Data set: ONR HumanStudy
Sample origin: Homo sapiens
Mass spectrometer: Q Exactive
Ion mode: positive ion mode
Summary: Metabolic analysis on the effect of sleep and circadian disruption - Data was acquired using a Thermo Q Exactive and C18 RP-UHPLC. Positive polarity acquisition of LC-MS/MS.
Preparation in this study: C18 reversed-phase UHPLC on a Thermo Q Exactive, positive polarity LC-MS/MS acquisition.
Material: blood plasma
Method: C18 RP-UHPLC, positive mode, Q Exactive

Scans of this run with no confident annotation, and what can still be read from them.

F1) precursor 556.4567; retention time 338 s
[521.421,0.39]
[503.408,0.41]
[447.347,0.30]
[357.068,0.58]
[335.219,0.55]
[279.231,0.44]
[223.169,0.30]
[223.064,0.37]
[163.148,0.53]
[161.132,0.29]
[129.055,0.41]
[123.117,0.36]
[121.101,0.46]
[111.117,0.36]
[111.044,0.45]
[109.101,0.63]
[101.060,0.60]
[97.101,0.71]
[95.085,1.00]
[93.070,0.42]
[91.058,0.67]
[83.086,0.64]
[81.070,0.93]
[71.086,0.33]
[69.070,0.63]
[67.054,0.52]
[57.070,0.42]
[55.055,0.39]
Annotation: Ion C32H62NO6+, likely [M+NH4]+ of C32H58O6; structure open. (p = 0.71).
Peak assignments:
- m/z 55.055 C4H7+
- m/z 57.070 C4H9+
- m/z 67.054 C5H7+
- m/z 69.070 C5H9+
- m/z 71.086 C5H11+
- m/z 81.070 C6H9+
- m/z 83.086 C6H11+
- m/z 93.070 C7H9+
- m/z 95.085 C7H11+
- m/z 97.101 C7H13+
- m/z 101.060 C5H9O2+
- m/z 109.101 C8H13+
- m/z 111.044 C6H7O2+
- m/z 111.117 C8H15+
- m/z 121.101 C9H13+
- m/z 123.117 C9H15+
- m/z 129.055 C6H9O3+
- m/z 161.132 C12H17+
- m/z 163.148 C12H19+
- m/z 223.169 C14H23O2+
- m/z 279.231 C18H31O2+
- m/z 503.408 C32H55O4+ loss of 2 H2O + NH3
- m/z 521.421 C32H57O5+ loss of H2O + NH3

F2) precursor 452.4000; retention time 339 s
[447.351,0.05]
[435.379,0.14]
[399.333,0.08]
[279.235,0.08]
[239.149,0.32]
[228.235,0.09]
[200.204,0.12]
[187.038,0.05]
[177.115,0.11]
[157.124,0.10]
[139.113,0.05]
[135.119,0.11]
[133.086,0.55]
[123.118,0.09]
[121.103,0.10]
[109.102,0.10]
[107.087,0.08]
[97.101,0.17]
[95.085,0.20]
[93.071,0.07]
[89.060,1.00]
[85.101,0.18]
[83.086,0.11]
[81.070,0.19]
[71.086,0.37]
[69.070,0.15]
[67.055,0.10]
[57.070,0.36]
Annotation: Low-mass fragments fit 139.113 C9H15O+, 109.102 C8H13+, 107.087 C8H11+, 97.101 C7H13+, 95.085 C7H11+, 93.071 C7H9+, 89.060 C4H9O2+, 85.101 C6H13+, 83.086 C6H11+, 81.070 C6H9+, 71.086 C5H11+, 69.070 C5H9+, 67.055 C5H7+, 57.070 C4H9+.

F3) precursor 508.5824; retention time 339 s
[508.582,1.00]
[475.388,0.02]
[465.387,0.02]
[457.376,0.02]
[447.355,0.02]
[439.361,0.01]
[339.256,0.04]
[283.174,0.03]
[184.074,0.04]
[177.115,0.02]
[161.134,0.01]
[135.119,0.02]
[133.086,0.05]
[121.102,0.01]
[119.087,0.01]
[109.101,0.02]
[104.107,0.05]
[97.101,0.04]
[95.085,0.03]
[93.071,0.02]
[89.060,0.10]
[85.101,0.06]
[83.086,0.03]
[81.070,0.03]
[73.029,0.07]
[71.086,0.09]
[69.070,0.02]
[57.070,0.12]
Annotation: Low-mass fragments fit 121.102 C9H13+, 119.087 C9H11+, 109.101 C8H13+, 104.107 C5H14NO+, 97.101 C7H13+, 95.085 C7H11+, 93.071 C7H9+, 89.060 C4H9O2+, 85.101 C6H13+, 83.086 C6H11+, 81.070 C6H9+, 73.029 C3H5O2+, 71.086 C5H11+, 69.070 C5H9+, 57.070 C4H9+.
